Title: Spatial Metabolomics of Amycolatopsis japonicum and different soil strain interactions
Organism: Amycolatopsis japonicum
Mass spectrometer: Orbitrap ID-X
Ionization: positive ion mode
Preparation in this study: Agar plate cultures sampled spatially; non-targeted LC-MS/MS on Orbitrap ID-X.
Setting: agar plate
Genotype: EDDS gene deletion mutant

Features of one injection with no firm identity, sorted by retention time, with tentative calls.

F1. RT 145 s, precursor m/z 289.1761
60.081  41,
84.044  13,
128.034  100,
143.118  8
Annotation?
Best ion formula, uncertain: C13H25N2O5+. Estimated probability 0.57.
Annotated peaks: 60.081: C3H10N+ | 84.044: C4H6NO+ | 128.034: C5H6NO3+ loss of C8H19NO2 | 143.118: C7H15N2O+ loss of C6H10O4

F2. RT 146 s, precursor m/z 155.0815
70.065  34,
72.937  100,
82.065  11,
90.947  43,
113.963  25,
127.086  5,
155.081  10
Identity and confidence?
Best ion formula, uncertain: C7H11N2O2+. Some main peaks are unassigned, so the spectrum may be mixed.

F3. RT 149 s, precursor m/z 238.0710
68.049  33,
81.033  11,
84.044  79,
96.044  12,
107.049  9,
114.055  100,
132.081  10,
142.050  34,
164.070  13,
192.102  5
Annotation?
Tentatively O=C(CN1C(=O)CCC1C(=O)O)c1ccco1 (C11H11NO5, [M+H]+). Class: Carboxylic acids and derivatives. Estimated probability 0.53.
Annotated peaks: 68.049: C4H6N+ loss of C7H6O5 | 81.033: C5H5O+ loss of C6H7NO4 | 84.044: C4H6NO+ loss of C7H6O4 | 96.044: C5H6NO+ loss of C6H6O4 | 107.049: C7H7O+ loss of C4H5NO4 | 114.055: C5H8NO2+ loss of C6H4O3 | 132.081: C9H10N+ loss of C2H2O5 | 142.050: C6H8NO3+ loss of C5H4O2 | 164.070: C9H10NO2+ loss of C2H2O3
Possible structures for C11H11NO5 [M+H]+ (probability): O=C(CN1C(=O)CCC1C(=O)O)c1ccco1 (0.53) | not listed (0.47)

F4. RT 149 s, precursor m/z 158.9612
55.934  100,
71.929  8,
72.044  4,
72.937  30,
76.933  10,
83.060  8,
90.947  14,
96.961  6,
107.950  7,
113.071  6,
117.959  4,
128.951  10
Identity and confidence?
Likely inorganic or metal-containing ion. Estimated probability 0.80.

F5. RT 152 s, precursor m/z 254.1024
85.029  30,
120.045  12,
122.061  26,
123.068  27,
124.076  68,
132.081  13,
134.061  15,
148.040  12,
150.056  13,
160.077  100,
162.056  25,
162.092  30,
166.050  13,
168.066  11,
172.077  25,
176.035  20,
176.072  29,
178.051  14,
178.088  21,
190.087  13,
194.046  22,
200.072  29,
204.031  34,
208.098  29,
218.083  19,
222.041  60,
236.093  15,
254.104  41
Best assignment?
Ion formula C12H16NO5+; adduct and structure open. This scan alone may not settle the call.

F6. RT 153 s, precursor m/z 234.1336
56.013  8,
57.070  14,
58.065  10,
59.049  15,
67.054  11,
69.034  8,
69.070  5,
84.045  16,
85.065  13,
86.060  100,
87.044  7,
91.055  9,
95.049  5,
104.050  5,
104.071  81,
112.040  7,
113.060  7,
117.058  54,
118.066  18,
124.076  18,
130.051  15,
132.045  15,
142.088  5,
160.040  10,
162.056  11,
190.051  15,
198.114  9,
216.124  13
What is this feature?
Tentatively CC(CNC(=O)C(O)C(C)(C)CO)C(=O)O (C10H19NO5, [M+H]+). Estimated probability 0.65.
Annotated peaks: 56.013: C2H2NO+ loss of C8H18O4 | 57.070: C4H9+ loss of C6H11NO5 | 58.065: C3H8N+ loss of C7H12O5 | 59.049: C3H7O+ loss of C7H13NO4 | 67.054: C5H7+ loss of C5H13NO5 | 69.034: C4H5O+ loss of C6H15NO4 | 69.070: C5H9+ loss of C5H11NO5 | 84.045: C4H6NO+ loss of C6H14O4 | 85.065: C5H9O+ loss of C5H11NO4 | 86.060: C4H8NO+ loss of C6H12O4 | 87.044: C4H7O2+ loss of C6H13NO3 | 91.055: C7H7+ loss of C3H13NO5 | 95.049: C6H7O+ loss of C4H13NO4 | 104.050: C7H6N+ loss of C3H14O5 | 104.071: C4H10NO2+ loss of C6H10O3 | 112.040: C5H6NO2+ loss of C5H14O3 | 113.060: C6H9O2+ loss of C4H11NO3 | 117.058: C8H7N+• | 118.066: C8H8N+ loss of C2H12O5 | 124.076: C7H10NO+ loss of C3H10O4 | 130.051: C5H8NO3+ loss of C5H12O2 | 132.045: C8H6NO+ loss of C2H14O4
Possible structures for C10H19NO5 [M+H]+ (probability): CC(CNC(=O)C(O)C(C)(C)CO)C(=O)O (0.65) | Hopantenic acid, CC(C)(CO)C(O)C(=O)NCCCC(=O)O (0.10) | not listed (0.25)

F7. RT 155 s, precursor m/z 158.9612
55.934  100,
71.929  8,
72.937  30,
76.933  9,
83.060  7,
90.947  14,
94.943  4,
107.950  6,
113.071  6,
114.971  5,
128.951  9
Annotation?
Likely inorganic or metal-containing ion. Estimated probability 0.80.

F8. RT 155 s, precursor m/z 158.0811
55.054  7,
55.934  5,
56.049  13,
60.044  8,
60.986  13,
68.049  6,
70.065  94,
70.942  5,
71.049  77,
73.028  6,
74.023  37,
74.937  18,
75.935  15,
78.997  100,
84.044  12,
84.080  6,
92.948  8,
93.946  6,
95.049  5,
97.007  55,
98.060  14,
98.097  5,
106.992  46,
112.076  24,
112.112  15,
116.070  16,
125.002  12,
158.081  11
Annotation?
Ion formula C7H12NO3+; adduct and structure open. Estimated probability 1.00.
Annotated peaks: 55.054: C4H7+ loss of C3H5NO3 | 56.049: C3H6N+ loss of C4H6O3 | 60.044: C2H6NO+ loss of C5H6O2 | 68.049: C4H6N+ loss of C3H6O3 | 70.065: C4H8N+ loss of C3H4O3 | 71.049: C4H7O+ loss of C3H5NO2 | 73.028: C3H5O2+ loss of C4H7NO | 74.023: C2H4NO2+ loss of C5H8O | 84.044: C4H6NO+ loss of C3H6O2 | 84.080: C5H10N+ loss of C2H2O3 | 95.049: C6H7O+ loss of CH5NO2 | 98.060: C5H8NO+ loss of C2H4O2 | 112.076: C6H10NO+ loss of CH2O2 | 116.070: C5H10NO2+ loss of C2H2O | 158.081: precursor

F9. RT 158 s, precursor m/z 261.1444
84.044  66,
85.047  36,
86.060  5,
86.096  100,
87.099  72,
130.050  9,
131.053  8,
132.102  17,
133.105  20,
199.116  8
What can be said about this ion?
Likely gamma-Glutamylleucine, CC(C)CC(NC(=O)CCC(N)C(=O)O)C(=O)O or a close isomer (C11H20N2O5, [M+H]+). Class: Carboxylic acids and derivatives. Estimated probability 0.80.
Annotated peaks: 84.044: C4H6NO+ loss of C7H15NO4 | 86.060: C4H8NO+ loss of C7H13NO4 | 86.096: C5H12N+ loss of C6H9NO5 | 130.050: C5H8NO3+ loss of C6H13NO2 | 132.102: C6H14NO2+ loss of C5H7NO3
Possible structures for C11H20N2O5 [M+H]+ (probability): gamma-Glutamylleucine, CC(C)CC(NC(=O)CCC(N)C(=O)O)C(=O)O (0.31) | Glu-Leu, CC(C)CC(NC(=O)C(N)CCC(=O)O)C(=O)O (0.04) | gamma-Glu-Ile, CCC(C)C(NC(=O)CCC(N)C(=O)O)C(=O)O (0.04) | not listed (0.61)

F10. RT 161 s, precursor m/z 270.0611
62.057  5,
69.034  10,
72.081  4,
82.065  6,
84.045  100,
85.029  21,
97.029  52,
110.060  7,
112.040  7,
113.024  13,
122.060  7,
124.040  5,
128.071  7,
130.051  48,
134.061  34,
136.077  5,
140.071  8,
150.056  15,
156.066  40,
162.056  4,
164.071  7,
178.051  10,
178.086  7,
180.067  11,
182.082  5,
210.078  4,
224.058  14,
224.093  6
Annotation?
Best ion formula, uncertain: C11H12NO7+. Another ion of the same compound would help confirm this. Estimated probability 0.88.
Annotated peaks: 69.034: C4H5O+ | 82.065: C5H8N+ loss of C6H4O7 | 84.045: C4H6NO+ loss of C7H6O6 | 85.029: C4H5O2+ loss of C7H7NO5 | 97.029: C5H5O2+ loss of C6H7NO5 | 110.060: C6H8NO+ loss of C5H4O6 | 112.040: C5H6NO2+ loss of C6H6O5 | 113.024: C5H5O3+ loss of C6H7NO4 | 122.060: C7H8NO+ loss of C4H4O6 | 130.051: C5H8NO3+ loss of C6H4O4 | 140.071: C7H10NO2+ loss of C4H2O5 | 164.071: C9H10NO2+ loss of C2H2O5

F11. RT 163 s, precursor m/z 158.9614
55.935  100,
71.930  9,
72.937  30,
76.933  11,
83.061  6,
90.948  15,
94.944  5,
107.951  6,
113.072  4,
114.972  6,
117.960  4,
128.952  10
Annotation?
Likely inorganic or metal-containing ion. Estimated probability 0.80.

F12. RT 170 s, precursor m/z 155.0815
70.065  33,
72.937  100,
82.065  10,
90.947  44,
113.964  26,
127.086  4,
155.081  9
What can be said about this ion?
Best ion formula, uncertain: C7H11N2O2+. May be an in-source fragment. Some main peaks are unassigned, so the spectrum may be mixed.

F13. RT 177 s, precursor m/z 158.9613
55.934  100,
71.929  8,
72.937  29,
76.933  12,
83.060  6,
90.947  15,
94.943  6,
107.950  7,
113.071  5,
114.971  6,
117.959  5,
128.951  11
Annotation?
Likely inorganic or metal-containing ion. Estimated probability 0.80.

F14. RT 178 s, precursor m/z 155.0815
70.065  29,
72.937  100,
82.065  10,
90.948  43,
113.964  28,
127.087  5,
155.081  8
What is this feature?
Best ion formula, uncertain: C7H11N2O2+. Some main peaks are unassigned, so the spectrum may be mixed.

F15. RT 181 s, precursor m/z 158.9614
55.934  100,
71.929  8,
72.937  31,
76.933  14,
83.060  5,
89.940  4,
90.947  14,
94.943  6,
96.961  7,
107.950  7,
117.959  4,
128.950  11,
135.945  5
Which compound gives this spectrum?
Likely inorganic or metal-containing ion. Estimated probability 0.80.

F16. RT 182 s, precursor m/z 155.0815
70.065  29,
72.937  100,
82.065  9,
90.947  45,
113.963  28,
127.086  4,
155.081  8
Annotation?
Ion formula C7H11N2O2+; adduct and structure open. Some main peaks are unassigned, so the spectrum may be mixed.

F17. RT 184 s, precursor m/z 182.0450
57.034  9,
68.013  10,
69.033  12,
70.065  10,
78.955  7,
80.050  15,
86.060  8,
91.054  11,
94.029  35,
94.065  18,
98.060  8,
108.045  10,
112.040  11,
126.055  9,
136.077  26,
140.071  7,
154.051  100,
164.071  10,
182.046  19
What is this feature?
Best ion formula, uncertain: C8H8NO4+.

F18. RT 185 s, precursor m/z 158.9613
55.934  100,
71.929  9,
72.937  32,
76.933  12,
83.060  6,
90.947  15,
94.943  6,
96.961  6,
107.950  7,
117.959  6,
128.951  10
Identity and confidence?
Likely inorganic or metal-containing ion. Estimated probability 0.80.

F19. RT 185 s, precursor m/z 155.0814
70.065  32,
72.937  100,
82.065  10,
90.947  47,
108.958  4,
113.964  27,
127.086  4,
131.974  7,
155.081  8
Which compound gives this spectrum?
Best ion formula, uncertain: C7H11N2O2+. Some main peaks are unassigned, so the spectrum may be mixed.
